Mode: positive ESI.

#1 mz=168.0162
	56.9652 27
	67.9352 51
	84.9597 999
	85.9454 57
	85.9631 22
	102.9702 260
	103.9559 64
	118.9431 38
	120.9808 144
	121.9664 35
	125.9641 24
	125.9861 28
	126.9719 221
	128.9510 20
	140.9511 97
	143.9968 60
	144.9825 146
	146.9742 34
Reads as inorganic or metal-containing ion. Estimated probability 0.80. Eluted at 12.1 min.

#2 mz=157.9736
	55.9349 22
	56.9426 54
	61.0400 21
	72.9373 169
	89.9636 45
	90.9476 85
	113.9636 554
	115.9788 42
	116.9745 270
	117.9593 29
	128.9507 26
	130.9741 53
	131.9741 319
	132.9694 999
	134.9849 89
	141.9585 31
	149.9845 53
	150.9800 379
Reads as inorganic or metal-containing ion. Estimated probability 0.80. Eluted at 12.1 min.

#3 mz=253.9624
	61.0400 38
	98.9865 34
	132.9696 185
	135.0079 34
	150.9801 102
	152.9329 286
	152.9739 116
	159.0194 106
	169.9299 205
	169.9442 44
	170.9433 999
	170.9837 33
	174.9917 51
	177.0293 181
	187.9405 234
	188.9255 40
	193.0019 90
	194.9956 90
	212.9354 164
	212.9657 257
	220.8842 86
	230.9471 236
Reads as inorganic or metal-containing ion. Estimated probability 0.80. Eluted at 12.4 min.

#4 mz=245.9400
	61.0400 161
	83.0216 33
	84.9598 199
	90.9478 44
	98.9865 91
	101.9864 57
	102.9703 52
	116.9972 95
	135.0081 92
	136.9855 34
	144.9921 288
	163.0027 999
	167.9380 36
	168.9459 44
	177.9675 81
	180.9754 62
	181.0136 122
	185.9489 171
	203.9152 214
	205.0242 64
Likely calcium adduct ion: CaC2H3N2O8Na+. Estimated probability 0.51. Eluted at 12.5 min.

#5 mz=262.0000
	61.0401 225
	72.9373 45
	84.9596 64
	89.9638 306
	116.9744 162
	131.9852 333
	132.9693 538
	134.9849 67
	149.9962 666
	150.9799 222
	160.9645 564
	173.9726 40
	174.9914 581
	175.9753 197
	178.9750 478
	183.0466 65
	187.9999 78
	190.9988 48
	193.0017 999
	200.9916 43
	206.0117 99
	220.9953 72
Likely iron adduct ion: FeC5H10N4O5+. Estimated probability 0.80. Eluted at 12.5 min.

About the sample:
Source: Homo sapiens
Instrument: Q Exactive
Preparation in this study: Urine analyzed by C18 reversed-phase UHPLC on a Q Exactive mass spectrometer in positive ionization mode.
Method: C18 RP-UHPLC positive mode, Q Exactive
Clinical group: healthy
Material: urine
Title: SEED Grants - - Urine
